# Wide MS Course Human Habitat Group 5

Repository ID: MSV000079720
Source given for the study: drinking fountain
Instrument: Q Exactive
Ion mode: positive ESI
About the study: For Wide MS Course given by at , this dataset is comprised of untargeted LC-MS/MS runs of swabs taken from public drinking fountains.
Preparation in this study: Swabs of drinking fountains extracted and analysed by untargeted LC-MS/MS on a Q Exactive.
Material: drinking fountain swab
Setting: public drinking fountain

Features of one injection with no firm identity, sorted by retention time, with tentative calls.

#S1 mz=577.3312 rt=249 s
large (over 25%): 125.096, 577.335 [C30H50NaO9+ (precursor)]. medium (5 to 25%): 79.055 [C6H7+], 81.070 [C6H9+], 83.050 [C5H7O+], 83.086 [C6H11+], 93.070 [C7H9+], 95.049 [C6H7O+], 95.086 [C7H11+], 97.065 [C6H9O+], 97.102 [C7H13+], 99.044 [C5H7O2+], 107.086 [C8H11+], 109.065 [C7H9O+], 111.081 [C7H11O+], 121.101, 123.081, 135.080, 137.060 [C8H9O2+], 143.086 [C11H11+], 153.091, 175.098, 189.112 [C9H17O4+], 201.127 [C14H17O+], 227.127 [C12H19O4+], 245.138 [C12H21O5+], 463.267, 559.325 [C30H48NaO8+ loss of H2O].
Annotation: Tentative composition C30H50NaO9+. The call may need more than this one scan.

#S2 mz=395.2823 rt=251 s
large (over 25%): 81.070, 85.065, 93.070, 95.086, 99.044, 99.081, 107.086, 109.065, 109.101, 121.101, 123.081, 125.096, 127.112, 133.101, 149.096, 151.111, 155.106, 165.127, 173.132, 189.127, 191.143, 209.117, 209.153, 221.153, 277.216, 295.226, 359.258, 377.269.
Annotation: Tentative formulas, best first: C20H43O5S+ (91% of fragment height). Top candidate: [M+H]+ of C20H42O5S. If C20H43O5S+: fragment formulas: 295.226 C18H31O3+, 277.216 C18H29O2+, 209.153 C13H21O2+, 191.143 C13H19O+, 189.127 C13H17O+, 173.132 C13H17+, 165.127 C11H17O+, 155.106 C9H15O2+, 151.111 C10H15O+, 127.112 C8H15O+, 109.101 C8H13+, 109.065 C7H9O+, 107.086 C8H11+, 99.081 C6H11O+, 99.044 C5H7O2+, 95.086 C7H11+, 93.070 C7H9+, 85.065 C5H9O+, 81.070 C6H9+. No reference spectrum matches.

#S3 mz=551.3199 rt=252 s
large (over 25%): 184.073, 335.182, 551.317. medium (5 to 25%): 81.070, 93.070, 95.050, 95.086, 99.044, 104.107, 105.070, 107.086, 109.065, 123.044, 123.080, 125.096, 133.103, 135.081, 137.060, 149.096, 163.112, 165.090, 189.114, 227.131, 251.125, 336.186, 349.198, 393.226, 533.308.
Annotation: Mass differences fit H2O to 533.308. Fragments with one fitting formula: 163.112 C11H15O+, 109.065 C7H9O+, 107.086 C8H11+, 105.070 C8H9+, 104.107 C5H14NO+, 99.044 C5H7O2+, 95.086 C7H11+, 95.050 C6H7O+, 93.070 C7H9+, 81.070 C6H9+. Possible markers: 104.107 (choline). Formula: undetermined. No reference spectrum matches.

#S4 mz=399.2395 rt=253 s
large (over 25%): 81.070 [C6H9+], 83.086 [C6H11+], 95.086 [C7H11+], 97.102 [C7H13+], 99.044 [C5H7O2+], 107.086 [C8H11+], 109.101 [C8H13+], 111.081 [C7H11O+], 125.096, 173.117 [C9H17O3+], 189.112 [C9H17O4+], 227.127 [C12H19O4+], 245.138 [C12H21O5+], 399.239 [C21H35O7+ (precursor)]. medium (5 to 25%): 79.055 [C6H7+], 93.070 [C7H9+], 95.049 [C6H7O+], 109.065 [C7H9O+], 119.085 [C9H11+], 121.101, 123.080, 133.101, 135.080, 149.096, 153.091, 155.106 [C9H15O2+], 167.070 [C9H11O3+], 171.102 [C9H15O3+].
Annotation: C21H35O7+; most likely C21H34O7 as [M+H]+. No structure assigned.

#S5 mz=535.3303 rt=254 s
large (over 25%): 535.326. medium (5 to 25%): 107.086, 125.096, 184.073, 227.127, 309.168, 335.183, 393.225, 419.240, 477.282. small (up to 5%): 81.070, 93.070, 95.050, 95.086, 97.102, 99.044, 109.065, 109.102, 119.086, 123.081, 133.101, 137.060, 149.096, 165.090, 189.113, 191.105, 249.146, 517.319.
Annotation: Mass differences fit H2O to 517.319. Fragments with one fitting formula: 119.086 C9H11+, 109.102 C8H13+, 109.065 C7H9O+, 107.086 C8H11+, 99.044 C5H7O2+, 97.102 C7H13+, 95.086 C7H11+, 95.050 C6H7O+, 93.070 C7H9+, 81.070 C6H9+. Formula: undetermined. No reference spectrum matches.

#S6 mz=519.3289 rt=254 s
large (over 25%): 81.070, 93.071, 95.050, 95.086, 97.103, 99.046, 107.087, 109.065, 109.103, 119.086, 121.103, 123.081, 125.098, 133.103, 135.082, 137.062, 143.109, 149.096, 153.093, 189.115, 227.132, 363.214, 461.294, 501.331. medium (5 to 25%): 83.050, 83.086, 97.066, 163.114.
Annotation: Fragments with one fitting formula: 119.086 C9H11+, 109.065 C7H9O+, 95.086 C7H11+, 95.050 C6H7O+, 83.086 C6H11+, 83.050 C5H7O+, 81.070 C6H9+. Formula: undetermined. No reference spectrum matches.

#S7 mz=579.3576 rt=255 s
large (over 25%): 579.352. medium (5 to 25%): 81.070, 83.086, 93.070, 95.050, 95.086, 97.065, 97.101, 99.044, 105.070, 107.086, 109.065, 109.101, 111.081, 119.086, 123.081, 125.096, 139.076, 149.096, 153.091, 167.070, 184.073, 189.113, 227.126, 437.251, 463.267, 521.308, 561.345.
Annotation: Fragments with one fitting formula: 119.086 C9H11+, 111.081 C7H11O+, 109.101 C8H13+, 109.065 C7H9O+, 107.086 C8H11+, 105.070 C8H9+, 99.044 C5H7O2+, 97.101 C7H13+, 97.065 C6H9O+, 95.086 C7H11+, 95.050 C6H7O+, 93.070 C7H9+, 83.086 C6H11+, 81.070 C6H9+. Tentative formulas, best first: C30H51N4O5S+ (95% of fragment height). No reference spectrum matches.

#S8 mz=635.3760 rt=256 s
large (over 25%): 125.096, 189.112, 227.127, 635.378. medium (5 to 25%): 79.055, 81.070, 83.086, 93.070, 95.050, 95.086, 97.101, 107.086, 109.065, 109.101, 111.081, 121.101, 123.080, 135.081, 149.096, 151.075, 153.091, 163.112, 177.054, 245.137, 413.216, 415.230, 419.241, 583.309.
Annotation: Fragments with one fitting formula: 111.081 C7H11O+, 109.101 C8H13+, 109.065 C7H9O+, 107.086 C8H11+, 97.101 C7H13+, 95.086 C7H11+, 95.050 C6H7O+, 93.070 C7H9+, 83.086 C6H11+, 81.070 C6H9+, 79.055 C6H7+. Tentative formulas, best first: C33H56NaO10+ (96% of fragment height). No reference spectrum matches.

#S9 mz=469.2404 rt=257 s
large (over 25%): 81.070 [C6H9+], 83.086 [C6H11+], 93.070 [C7H9+], 95.086 [C7H11+], 97.102 [C7H13+], 99.044 [C5H7O2+], 107.086 [C8H11+], 125.096, 133.101, 151.112 [C10H15O+], 161.096 [C11H13O+], 189.114, 225.111 [C12H17O4+], 227.127 [C12H19O4+]. medium (5 to 25%): 79.055 [C6H7+], 91.055 [C7H7+], 95.049 [C6H7O+], 105.070 [C8H9+], 109.101 [C8H13+], 111.081 [C7H11O+], 119.086 [C9H11+], 123.080, 135.080, 153.091, 179.106 [C11H15O2+], 189.094, 233.078 [C11H14NaO4+], 435.276.
Annotation: Tentative composition C22H38NaO9+.

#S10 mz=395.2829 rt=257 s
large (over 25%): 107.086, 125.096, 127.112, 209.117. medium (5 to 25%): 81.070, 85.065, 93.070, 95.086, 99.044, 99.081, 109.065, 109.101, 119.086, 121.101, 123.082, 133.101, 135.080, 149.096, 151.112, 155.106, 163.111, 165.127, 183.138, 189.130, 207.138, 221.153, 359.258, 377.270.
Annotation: Fragments with one fitting formula: 151.112 C10H15O+, 127.112 C8H15O+, 119.086 C9H11+, 109.101 C8H13+, 109.065 C7H9O+, 107.086 C8H11+, 99.081 C6H11O+, 99.044 C5H7O2+, 95.086 C7H11+, 93.070 C7H9+, 85.065 C5H9O+, 81.070 C6H9+. Tentative formulas, best first: C20H43O5S+ (91% of fragment height). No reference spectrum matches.

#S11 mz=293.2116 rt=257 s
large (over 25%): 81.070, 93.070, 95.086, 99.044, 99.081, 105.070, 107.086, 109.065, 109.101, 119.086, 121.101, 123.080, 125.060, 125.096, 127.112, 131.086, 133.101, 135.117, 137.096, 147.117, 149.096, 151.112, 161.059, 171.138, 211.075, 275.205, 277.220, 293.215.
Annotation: Fragments with one fitting formula: 147.117 C11H15+, 137.096 C9H13O+, 135.117 C10H15+, 131.086 C10H11+, 127.112 C8H15O+, 125.060 C7H9O2+, 119.086 C9H11+, 109.101 C8H13+, 109.065 C7H9O+, 107.086 C8H11+, 105.070 C8H9+, 99.081 C6H11O+, 99.044 C5H7O2+, 95.086 C7H11+, 93.070 C7H9+, 81.070 C6H9+. Formula: undetermined. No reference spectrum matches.

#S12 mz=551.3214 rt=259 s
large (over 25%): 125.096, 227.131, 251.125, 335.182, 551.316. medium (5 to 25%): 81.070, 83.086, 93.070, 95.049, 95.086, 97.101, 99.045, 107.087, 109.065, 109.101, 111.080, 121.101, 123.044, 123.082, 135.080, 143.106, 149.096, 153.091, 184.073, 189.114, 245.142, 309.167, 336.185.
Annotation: Fragments with one fitting formula: 111.080 C7H11O+, 109.101 C8H13+, 109.065 C7H9O+, 99.045 C5H7O2+, 97.101 C7H13+, 95.086 C7H11+, 95.049 C6H7O+, 93.070 C7H9+, 83.086 C6H11+, 81.070 C6H9+. Formula: undetermined. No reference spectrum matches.

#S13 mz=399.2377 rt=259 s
large (over 25%): 83.086 [C6H11+], 97.102 [C7H13+], 109.101 [C8H13+], 125.096, 189.112 [C9H17O4+], 227.127 [C12H19O4+], 299.061, 399.237 [C21H35O7+ (precursor)]. medium (5 to 25%): 79.055 [C6H7+], 81.070 [C6H9+], 85.065 [C5H9O+], 91.054 [C7H7+], 93.070 [C7H9+], 95.086 [C7H11+], 99.044 [C5H7O2+], 107.086 [C8H11+], 110.105, 111.081 [C7H11O+], 119.086 [C9H11+], 126.099, 135.080, 137.096 [C9H13O+], 153.091, 155.106 [C9H15O2+], 171.101 [C9H15O3+], 173.117 [C9H17O3+], 190.115, 228.131.
Annotation: C21H35O7+; most likely C21H34O7 as [M+H]+. No structure assigned.

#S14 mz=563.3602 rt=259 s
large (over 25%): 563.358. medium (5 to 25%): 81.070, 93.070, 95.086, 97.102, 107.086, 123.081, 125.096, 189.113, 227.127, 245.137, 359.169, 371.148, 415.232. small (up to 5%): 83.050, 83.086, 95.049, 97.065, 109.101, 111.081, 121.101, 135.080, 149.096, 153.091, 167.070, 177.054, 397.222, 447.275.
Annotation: Fragments with one fitting formula: 111.081 C7H11O+, 109.101 C8H13+, 107.086 C8H11+, 97.102 C7H13+, 97.065 C6H9O+, 95.086 C7H11+, 95.049 C6H7O+, 93.070 C7H9+, 83.086 C6H11+, 83.050 C5H7O+, 81.070 C6H9+. Formula: undetermined. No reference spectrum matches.

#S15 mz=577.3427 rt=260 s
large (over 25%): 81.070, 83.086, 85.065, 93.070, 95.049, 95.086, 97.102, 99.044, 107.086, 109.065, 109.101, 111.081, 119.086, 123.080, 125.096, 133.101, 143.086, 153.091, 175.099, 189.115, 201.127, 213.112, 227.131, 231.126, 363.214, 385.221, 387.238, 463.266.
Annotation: Fragments with one fitting formula: 143.086 C11H11+, 119.086 C9H11+, 111.081 C7H11O+, 109.101 C8H13+, 109.065 C7H9O+, 107.086 C8H11+, 99.044 C5H7O2+, 97.102 C7H13+, 95.086 C7H11+, 95.049 C6H7O+, 93.070 C7H9+, 85.065 C5H9O+, 83.086 C6H11+, 81.070 C6H9+. Formula: undetermined. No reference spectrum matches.

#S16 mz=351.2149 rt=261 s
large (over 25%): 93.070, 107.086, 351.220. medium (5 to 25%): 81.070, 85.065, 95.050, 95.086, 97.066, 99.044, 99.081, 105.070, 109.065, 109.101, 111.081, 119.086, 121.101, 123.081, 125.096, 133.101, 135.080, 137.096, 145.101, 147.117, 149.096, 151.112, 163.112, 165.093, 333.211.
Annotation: Fragments with one fitting formula: 151.112 C10H15O+, 147.117 C11H15+, 145.101 C11H13+, 137.096 C9H13O+, 119.086 C9H11+, 111.081 C7H11O+, 109.101 C8H13+, 109.065 C7H9O+, 107.086 C8H11+, 105.070 C8H9+, 99.081 C6H11O+, 99.044 C5H7O2+, 95.086 C7H11+, 95.050 C6H7O+, 93.070 C7H9+, 85.065 C5H9O+, 81.070 C6H9+. Tentative formulas, best first: C20H31O5+ (95% of fragment height). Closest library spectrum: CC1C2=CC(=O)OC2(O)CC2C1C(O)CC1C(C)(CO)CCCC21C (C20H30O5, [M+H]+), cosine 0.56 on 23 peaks; too weak to name it.

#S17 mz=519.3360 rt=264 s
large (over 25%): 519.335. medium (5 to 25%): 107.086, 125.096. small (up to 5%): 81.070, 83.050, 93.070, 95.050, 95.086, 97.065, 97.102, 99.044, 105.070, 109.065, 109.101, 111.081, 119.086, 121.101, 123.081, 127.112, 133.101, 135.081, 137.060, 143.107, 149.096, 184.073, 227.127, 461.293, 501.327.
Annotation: Mass differences fit H2O to 501.327. Fragments with one fitting formula: 143.107 C8H15O2+, 127.112 C8H15O+, 119.086 C9H11+, 111.081 C7H11O+, 109.101 C8H13+, 109.065 C7H9O+, 107.086 C8H11+, 105.070 C8H9+, 99.044 C5H7O2+, 97.102 C7H13+, 97.065 C6H9O+, 95.086 C7H11+, 95.050 C6H7O+, 93.070 C7H9+, 83.050 C5H7O+, 81.070 C6H9+. Tentative formulas, best first: C27H51O7S+ (95% of fragment height). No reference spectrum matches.

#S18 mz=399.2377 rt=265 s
large (over 25%): 83.086 [C6H11+], 97.102 [C7H13+], 109.101 [C8H13+], 125.096, 189.112 [C9H17O4+], 227.127 [C12H19O4+], 399.238 [C21H35O7+ (precursor)]. medium (5 to 25%): 79.055 [C6H7+], 81.070 [C6H9+], 85.065 [C5H9O+], 93.070 [C7H9+], 95.049 [C6H7O+], 95.086 [C7H11+], 99.044 [C5H7O2+], 107.086 [C8H11+], 109.065 [C7H9O+], 110.105, 111.081 [C7H11O+], 119.086 [C9H11+], 121.101, 126.100, 135.080, 137.096 [C9H13O+], 153.091, 155.106 [C9H15O2+], 171.102 [C9H15O3+], 173.117 [C9H17O3+], 228.131.
Annotation: C21H35O7+; most likely C21H34O7 as [M+H]+. No structure assigned.

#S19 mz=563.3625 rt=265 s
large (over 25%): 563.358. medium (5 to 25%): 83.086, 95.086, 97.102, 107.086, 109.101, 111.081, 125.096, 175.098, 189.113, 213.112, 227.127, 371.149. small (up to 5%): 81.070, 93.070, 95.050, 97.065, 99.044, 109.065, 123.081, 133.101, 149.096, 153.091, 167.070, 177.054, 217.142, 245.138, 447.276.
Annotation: Fragments with one fitting formula: 111.081 C7H11O+, 109.101 C8H13+, 109.065 C7H9O+, 107.086 C8H11+, 99.044 C5H7O2+, 97.102 C7H13+, 97.065 C6H9O+, 95.086 C7H11+, 95.050 C6H7O+, 93.070 C7H9+, 83.086 C6H11+, 81.070 C6H9+. Formula: undetermined. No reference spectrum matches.
